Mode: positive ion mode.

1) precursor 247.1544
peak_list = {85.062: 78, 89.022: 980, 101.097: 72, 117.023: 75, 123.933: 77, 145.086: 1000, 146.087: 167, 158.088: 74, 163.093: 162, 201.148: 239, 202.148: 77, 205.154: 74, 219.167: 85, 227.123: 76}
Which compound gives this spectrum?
Ion C12H23O5+, likely [M+H]+ of C12H22O5; structure open. tR 4.8 min.
Possible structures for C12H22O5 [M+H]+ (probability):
  butyl 2-(2-butoxy-2-oxoethoxy)acetate, CCCCOC(=O)COCC(=O)OCCCC (20%)
  dibutyl (s)-malate, CCCCOC(=O)CC(O)C(=O)OCCCC (5%)
  other (75%)
Annotated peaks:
  89.022: C3H5O3+
  145.086: C7H13O3+
  201.148: C11H21O3+ (CH2O2 lost)

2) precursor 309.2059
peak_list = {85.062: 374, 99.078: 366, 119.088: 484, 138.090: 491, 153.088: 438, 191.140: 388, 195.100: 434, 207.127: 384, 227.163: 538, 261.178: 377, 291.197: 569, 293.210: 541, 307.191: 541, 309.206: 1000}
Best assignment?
Ion formula probably C18H29O4+. tR 4.1 min.

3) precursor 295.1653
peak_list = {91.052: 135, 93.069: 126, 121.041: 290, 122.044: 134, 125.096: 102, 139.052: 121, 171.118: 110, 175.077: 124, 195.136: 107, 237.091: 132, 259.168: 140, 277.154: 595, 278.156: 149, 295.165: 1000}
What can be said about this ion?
Ion formula probably C15H23N2O4+. tR 3.2 min.

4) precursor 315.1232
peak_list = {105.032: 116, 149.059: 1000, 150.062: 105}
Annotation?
[M+H]+ of C18H18O5; best candidate, uncertain: Diethylene glycol dibenzoate, O=C(OCCOCCOC(=O)c1ccccc1)c1ccccc1. This scan alone may not settle the call. tR 4.8 min.
Possible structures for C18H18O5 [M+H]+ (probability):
  Diethylene glycol dibenzoate, O=C(OCCOCCOC(=O)c1ccccc1)c1ccccc1 (50%)
  other (50%)
Annotated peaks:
  149.059: C9H9O2+

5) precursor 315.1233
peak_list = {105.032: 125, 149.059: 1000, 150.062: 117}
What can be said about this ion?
Ion C18H19O5+, likely [M+H]+ of C18H18O5; structure open. This scan alone may not settle the call. tR 3.7 min.
Possible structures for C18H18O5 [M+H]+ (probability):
  Diethylene glycol dibenzoate, O=C(OCCOCCOC(=O)c1ccccc1)c1ccccc1 (39%)
  other (61%)
Annotated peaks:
  149.059: C9H9O2+

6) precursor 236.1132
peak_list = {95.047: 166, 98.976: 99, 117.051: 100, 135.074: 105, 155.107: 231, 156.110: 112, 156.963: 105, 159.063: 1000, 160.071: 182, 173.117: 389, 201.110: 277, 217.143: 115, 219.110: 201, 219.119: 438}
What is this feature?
Ion formula probably C9H18NO6+. This scan alone may not settle the call. Much of the strong signal is not assigned to this ion. tR 2.9 min.

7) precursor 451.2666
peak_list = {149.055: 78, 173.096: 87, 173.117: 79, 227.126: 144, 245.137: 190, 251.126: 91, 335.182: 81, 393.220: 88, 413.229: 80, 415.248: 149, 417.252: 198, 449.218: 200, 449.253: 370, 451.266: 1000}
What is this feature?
Not annotated. tR 4.0 min.

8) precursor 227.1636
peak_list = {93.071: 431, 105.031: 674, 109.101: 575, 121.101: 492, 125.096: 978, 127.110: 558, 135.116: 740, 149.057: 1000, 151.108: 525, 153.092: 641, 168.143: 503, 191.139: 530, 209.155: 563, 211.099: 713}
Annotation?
Ion formula probably C13H23O3+. Much of the strong signal is not assigned to this ion. tR 5.2 min.

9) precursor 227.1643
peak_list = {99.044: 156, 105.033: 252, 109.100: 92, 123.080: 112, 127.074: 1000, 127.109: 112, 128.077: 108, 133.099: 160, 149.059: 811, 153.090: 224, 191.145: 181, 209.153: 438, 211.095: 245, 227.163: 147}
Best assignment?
Ion C13H23O3+, likely [M+H]+ of C13H22O3; structure open. tR 3.5 min.
Annotated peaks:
  99.044: C5H7O2+
  105.033: C7H5O+
  109.100: C8H13+
  123.080: C8H11O+
  127.074: C7H11O2+
  153.090: C9H13O2+ (C4H10O lost)
  209.153: C13H21O2+ (H2O lost)
  227.163: C13H23O3+ precursor

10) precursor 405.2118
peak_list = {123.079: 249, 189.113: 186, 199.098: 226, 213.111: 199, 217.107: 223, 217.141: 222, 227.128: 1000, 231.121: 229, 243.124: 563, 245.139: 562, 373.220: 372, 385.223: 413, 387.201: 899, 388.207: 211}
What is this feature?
Ion formula probably C19H33O9+. tR 4.0 min.
Annotated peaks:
  123.079: C8H11O+
  213.111: C11H17O4+
  217.107: C10H17O5+
  227.128: C12H19O4+
  231.121: C11H19O5+
  245.139: C12H21O5+
  387.201: C19H31O8+ (H2O lost)

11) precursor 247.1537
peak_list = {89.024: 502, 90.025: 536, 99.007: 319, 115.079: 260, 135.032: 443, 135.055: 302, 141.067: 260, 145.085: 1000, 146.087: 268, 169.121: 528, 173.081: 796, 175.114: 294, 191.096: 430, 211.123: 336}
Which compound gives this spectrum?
Ion C12H23O5+, likely [M+H]+ of C12H22O5; structure open. Much of the strong signal is not assigned to this ion. tR 4.9 min.

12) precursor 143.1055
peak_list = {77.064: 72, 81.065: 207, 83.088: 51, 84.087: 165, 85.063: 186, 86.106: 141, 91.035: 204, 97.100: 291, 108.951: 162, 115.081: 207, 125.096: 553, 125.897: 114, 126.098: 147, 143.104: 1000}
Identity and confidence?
Precursor loses CH2O2 to 97.100. By mass alone: 125.096 C8H13O+, 97.100 C7H13+. tR 4.5 min.

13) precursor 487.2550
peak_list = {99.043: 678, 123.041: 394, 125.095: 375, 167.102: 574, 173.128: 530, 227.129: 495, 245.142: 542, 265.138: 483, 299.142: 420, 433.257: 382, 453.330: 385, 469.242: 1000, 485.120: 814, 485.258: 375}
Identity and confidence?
Precursor loses H2O to 469.242. tR 4.7 min.

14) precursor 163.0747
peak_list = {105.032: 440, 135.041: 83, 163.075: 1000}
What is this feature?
Ion formula probably C10H11O2+. This scan alone may not settle the call. tR 5.2 min.
Possible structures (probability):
  Allyl benzoate, C=CCOC(=O)c1ccccc1 as [M+H]+ (30%)
  Benzoylacetone, CC(=O)CC(=O)c1ccccc1 as [M+H]+ (9%)
  3-hydroxypropyl benzoate, O=C(OCCCO)c1ccccc1 as [M+H-H2O]+ (5%)
  other (56%)
Annotated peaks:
  105.032: C7H5O+ (C3H6O lost)
  163.075: C10H11O2+ precursor

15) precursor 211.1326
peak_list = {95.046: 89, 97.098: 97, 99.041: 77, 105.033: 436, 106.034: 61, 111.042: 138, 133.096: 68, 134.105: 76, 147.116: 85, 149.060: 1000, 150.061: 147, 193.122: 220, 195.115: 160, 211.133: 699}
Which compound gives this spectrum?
Ion C12H19O3+, likely [M+H]+ of C12H18O3; structure open. tR 4.5 min.
Annotated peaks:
  105.033: C7H5O+
  147.116: C11H15+ (CH2O2 + H2O lost)
  149.060: C9H9O2+ (C3H10O lost)
  193.122: C12H17O2+ (H2O lost)
  211.133: C12H19O3+ precursor

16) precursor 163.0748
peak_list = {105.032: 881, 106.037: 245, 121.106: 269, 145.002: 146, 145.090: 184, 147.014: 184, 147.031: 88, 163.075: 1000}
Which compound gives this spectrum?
Ion formula C10H11O2+; adduct and structure open. This scan alone may not settle the call. Much of the strong signal is not assigned to this ion. tR 5.2 min.

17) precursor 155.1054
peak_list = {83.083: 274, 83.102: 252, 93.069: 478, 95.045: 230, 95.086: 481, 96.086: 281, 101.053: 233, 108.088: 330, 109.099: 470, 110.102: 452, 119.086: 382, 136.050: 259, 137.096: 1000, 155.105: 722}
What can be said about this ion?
Precursor loses CH2O2 to 109.099. By mass alone: 95.086 C7H11+, 93.069 C7H9+. tR 3.6 min.

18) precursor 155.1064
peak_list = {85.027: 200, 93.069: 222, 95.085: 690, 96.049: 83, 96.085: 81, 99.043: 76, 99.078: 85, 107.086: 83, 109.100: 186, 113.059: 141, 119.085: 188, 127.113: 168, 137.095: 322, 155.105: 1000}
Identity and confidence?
Ion C9H15O2+, likely [M+H]+ of C9H14O2; structure open. tR 3.8 min.
Possible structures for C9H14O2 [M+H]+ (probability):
  5-pent-1-enyloxolan-2-one, CCCC=CC1CCC(=O)O1 (7%)
  5-(3-methylbut-1-enyl)oxolan-2-one, CC(C)C=CC1CCC(=O)O1 (4%)
  other (89%)
Annotated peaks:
  85.027: C4H5O2+ (C5H10 lost)
  93.069: C7H9+ (C2H6O2 lost)
  95.085: C7H11+ (C2H4O2 lost)
  99.043: C5H7O2+ (C4H8 lost)
  107.086: C8H11+ (CH4O2 lost)
  109.100: C8H13+ (CH2O2 lost)
  113.059: C6H9O2+ (C3H6 lost)
  119.085: C9H11+ (2 H2O lost)
  137.095: C9H13O+ (H2O lost)
  155.105: C9H15O2+ precursor

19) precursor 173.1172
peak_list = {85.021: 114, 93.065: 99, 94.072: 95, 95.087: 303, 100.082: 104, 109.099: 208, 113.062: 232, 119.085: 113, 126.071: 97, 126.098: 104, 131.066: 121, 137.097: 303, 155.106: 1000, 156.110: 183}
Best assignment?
Ion formula C9H17O3+; adduct and structure open. This scan alone may not settle the call. tR 3.8 min.

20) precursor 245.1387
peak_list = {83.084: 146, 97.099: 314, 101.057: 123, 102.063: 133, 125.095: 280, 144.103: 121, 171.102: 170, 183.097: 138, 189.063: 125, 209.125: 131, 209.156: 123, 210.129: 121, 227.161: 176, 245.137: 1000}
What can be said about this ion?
Ion formula probably C12H21O5+. This scan alone may not settle the call. Much of the strong signal is not assigned to this ion. tR 4.4 min.

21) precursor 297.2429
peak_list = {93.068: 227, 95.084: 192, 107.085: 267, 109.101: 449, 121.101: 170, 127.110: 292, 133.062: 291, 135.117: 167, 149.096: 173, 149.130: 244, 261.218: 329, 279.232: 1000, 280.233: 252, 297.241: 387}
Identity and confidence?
Ion formula C18H33O3+; adduct and structure open. tR 5.0 min.

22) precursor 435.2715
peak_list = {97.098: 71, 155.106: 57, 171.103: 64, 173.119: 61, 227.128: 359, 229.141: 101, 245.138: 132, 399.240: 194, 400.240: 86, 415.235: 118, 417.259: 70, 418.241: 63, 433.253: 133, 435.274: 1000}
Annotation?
Precursor loses NH3 to 418.241, H2O to 417.259. By mass alone: 155.106 C9H15O2+. tR 4.7 min.

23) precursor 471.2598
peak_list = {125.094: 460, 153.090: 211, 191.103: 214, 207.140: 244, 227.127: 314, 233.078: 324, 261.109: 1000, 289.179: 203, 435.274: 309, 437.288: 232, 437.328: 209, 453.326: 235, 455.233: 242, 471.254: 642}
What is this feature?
Ion formula probably C24H39O9+. Another ion of the same compound would help confirm this. Much of the strong signal is not assigned to this ion. tR 4.5 min.

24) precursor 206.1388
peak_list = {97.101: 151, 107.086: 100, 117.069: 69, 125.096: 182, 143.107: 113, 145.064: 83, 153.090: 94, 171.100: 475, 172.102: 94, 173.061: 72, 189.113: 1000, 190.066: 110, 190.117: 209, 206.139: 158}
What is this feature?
Ion formula C9H20NO4+; adduct and structure open. This scan alone may not settle the call. tR 3.2 min.

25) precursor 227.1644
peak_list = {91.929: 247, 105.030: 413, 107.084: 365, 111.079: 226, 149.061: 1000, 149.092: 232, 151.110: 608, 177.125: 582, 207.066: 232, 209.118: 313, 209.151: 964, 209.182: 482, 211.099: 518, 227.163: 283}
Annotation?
Ion formula probably C13H23O3+. Much of the strong signal is not assigned to this ion. tR 5.2 min.

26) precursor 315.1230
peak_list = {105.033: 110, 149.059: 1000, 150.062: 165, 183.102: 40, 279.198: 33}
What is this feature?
[M+H]+ of C18H18O5; best candidate, uncertain: Diethylene glycol dibenzoate, O=C(OCCOCCOC(=O)c1ccccc1)c1ccccc1. This scan alone may not settle the call. tR 4.8 min.
Possible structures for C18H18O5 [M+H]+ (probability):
  Diethylene glycol dibenzoate, O=C(OCCOCCOC(=O)c1ccccc1)c1ccccc1 (50%)
  other (50%)
Annotated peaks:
  105.033: C7H5O+
  149.059: C9H9O2+

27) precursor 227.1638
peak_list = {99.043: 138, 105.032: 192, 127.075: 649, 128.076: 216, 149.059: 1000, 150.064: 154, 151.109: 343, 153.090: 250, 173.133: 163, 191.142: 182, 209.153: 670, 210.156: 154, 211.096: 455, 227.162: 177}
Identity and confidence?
Ion formula C13H23O3+; adduct and structure open. Another ion of the same compound would help confirm this. Much of the strong signal is not assigned to this ion. tR 3.5 min.

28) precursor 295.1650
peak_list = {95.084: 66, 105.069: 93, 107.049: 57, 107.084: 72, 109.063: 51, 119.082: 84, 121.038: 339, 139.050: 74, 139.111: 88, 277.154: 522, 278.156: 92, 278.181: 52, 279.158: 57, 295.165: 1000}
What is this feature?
Ion formula probably C15H23N2O4+. tR 3.2 min.
Annotated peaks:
  105.069: C8H9+
  107.049: C7H7O+
  119.082: C4H11N2O2+
  121.038: C6H5N2O+
  139.050: C6H7N2O2+
  139.111: C9H15O+
  277.154: C15H21N2O3+ (H2O lost)
  295.165: C15H23N2O4+ precursor

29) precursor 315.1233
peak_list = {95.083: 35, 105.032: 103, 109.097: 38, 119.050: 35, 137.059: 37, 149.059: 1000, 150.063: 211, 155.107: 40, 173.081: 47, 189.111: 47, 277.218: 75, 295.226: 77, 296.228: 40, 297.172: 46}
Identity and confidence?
Ion C18H19O5+, likely [M+H]+ of C18H18O5; structure open. tR 4.2 min.
Possible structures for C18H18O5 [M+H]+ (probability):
  Diethylene glycol dibenzoate, O=C(OCCOCCOC(=O)c1ccccc1)c1ccccc1 (43%)
  other (57%)
Annotated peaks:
  149.059: C9H9O2+
  173.081: C8H13O4+

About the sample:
Organism or sample type: Homo sapiens
MS platform: maXis
Preparation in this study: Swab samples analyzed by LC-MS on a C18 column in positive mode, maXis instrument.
Sample metadata: method: C18 column, positive mode, maXis; material: skin swab, foot
Title: Surferbiome London
Keywords: surferbiome, american gut
